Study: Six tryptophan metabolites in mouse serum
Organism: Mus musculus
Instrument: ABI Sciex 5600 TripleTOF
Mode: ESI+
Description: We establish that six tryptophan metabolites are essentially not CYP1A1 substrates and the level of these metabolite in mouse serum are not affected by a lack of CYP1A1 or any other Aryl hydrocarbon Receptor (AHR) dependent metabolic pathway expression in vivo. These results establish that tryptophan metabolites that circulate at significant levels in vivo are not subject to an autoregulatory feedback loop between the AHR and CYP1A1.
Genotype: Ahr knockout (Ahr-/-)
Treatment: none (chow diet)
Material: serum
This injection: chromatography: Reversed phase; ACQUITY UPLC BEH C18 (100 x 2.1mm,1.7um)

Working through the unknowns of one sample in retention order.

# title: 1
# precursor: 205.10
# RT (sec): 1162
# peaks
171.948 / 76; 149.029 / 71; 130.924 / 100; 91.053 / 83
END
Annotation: Likely inorganic or metal-containing ion. This scan alone may not settle the call. Estimated probability 0.78.

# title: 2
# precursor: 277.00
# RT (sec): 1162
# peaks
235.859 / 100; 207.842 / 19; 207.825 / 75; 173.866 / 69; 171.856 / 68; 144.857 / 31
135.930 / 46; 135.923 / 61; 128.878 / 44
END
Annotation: Likely inorganic or metal-containing ion. This scan alone may not settle the call. Estimated probability 0.78.

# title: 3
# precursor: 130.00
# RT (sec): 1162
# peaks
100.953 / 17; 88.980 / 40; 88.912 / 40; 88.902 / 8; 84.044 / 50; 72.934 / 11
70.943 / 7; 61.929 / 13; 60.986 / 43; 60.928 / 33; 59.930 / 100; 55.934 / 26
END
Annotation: Likely inorganic or metal-containing ion. Estimated probability 0.80.

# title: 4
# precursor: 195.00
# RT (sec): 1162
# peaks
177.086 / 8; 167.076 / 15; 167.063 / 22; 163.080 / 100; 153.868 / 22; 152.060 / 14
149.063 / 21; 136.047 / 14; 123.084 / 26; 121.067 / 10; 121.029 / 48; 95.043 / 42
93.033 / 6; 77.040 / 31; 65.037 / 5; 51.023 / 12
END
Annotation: Likely inorganic or metal-containing ion. This scan alone may not settle the call. Estimated probability 0.78.

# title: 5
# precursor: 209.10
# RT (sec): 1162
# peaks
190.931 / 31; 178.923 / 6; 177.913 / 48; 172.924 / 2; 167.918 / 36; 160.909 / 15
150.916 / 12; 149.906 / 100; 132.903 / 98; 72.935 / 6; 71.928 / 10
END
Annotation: Likely inorganic or metal-containing ion. Estimated probability 0.80.

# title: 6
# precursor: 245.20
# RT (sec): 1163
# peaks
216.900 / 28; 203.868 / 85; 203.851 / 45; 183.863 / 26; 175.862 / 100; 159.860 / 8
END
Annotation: Likely inorganic or metal-containing ion. This scan alone may not settle the call. Estimated probability 0.78.

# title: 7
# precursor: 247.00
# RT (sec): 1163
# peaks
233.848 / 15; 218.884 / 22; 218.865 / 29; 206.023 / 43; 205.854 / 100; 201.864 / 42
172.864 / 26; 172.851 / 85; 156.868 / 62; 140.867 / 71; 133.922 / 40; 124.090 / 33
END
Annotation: Likely inorganic or metal-containing ion. This scan alone may not settle the call. Estimated probability 0.78.

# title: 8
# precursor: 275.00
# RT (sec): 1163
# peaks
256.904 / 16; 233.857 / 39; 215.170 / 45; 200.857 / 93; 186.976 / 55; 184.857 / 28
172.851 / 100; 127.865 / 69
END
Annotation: Likely inorganic or metal-containing ion. This scan alone may not settle the call. Estimated probability 0.78.

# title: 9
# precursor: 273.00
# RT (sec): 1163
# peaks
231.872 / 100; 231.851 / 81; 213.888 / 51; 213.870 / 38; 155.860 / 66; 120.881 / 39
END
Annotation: Likely inorganic or metal-containing ion. This scan alone may not settle the call. Estimated probability 0.78.

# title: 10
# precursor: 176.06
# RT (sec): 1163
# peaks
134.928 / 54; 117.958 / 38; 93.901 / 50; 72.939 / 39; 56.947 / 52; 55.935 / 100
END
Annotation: Likely inorganic or metal-containing ion. This scan alone may not settle the call. Estimated probability 0.78.

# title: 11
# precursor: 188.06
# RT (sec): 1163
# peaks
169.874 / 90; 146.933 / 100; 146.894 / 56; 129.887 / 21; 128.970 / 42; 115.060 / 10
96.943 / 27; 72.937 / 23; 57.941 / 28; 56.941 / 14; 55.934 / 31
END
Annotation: Likely inorganic or metal-containing ion. This scan alone may not settle the call. Estimated probability 0.78.

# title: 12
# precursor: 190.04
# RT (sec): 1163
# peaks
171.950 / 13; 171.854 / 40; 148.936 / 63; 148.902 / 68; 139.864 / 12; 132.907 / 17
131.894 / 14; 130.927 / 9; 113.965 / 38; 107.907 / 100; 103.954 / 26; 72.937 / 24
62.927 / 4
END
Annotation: Likely inorganic or metal-containing ion. Estimated probability 0.80.

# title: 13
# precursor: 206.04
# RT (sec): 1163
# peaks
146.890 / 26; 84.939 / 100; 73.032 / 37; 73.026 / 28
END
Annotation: Likely inorganic or metal-containing ion. This scan alone may not settle the call. Estimated probability 0.78.

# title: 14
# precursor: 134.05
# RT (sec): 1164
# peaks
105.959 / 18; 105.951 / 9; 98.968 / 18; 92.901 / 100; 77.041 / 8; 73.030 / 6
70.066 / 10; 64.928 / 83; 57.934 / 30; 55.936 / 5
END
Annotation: Likely inorganic or metal-containing ion. Estimated probability 0.80.

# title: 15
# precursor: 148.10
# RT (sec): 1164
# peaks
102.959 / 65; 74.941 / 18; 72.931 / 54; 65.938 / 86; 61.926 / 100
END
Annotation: Likely inorganic or metal-containing ion. This scan alone may not settle the call. Estimated probability 0.78.

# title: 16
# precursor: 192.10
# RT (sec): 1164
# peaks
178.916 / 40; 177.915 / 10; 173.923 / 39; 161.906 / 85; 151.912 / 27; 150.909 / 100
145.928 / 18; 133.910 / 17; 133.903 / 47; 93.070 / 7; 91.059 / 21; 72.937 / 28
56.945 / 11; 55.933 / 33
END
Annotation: Likely inorganic or metal-containing ion. This scan alone may not settle the call. Estimated probability 0.78.

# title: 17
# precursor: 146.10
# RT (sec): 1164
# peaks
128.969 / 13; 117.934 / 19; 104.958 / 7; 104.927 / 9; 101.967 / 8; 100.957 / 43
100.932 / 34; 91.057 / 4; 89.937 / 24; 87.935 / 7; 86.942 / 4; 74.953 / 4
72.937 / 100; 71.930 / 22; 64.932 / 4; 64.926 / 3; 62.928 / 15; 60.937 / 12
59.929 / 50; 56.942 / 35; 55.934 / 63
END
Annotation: Likely inorganic or metal-containing ion. Estimated probability 0.80.

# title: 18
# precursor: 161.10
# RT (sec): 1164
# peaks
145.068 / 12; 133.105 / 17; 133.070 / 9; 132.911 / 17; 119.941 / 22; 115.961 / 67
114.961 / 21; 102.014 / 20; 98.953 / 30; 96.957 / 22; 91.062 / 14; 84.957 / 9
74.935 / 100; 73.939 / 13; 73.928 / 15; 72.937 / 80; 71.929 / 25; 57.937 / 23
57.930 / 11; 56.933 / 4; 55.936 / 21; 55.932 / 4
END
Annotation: Likely inorganic or metal-containing ion. This scan alone may not settle the call. Estimated probability 0.78.

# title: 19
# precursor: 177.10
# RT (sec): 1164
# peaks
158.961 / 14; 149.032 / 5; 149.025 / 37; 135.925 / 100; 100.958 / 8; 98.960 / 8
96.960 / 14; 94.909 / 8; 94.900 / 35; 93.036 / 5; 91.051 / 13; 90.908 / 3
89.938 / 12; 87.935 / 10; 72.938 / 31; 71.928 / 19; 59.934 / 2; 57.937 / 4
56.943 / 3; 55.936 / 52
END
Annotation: Likely inorganic or metal-containing ion. This scan alone may not settle the call. Estimated probability 0.78.
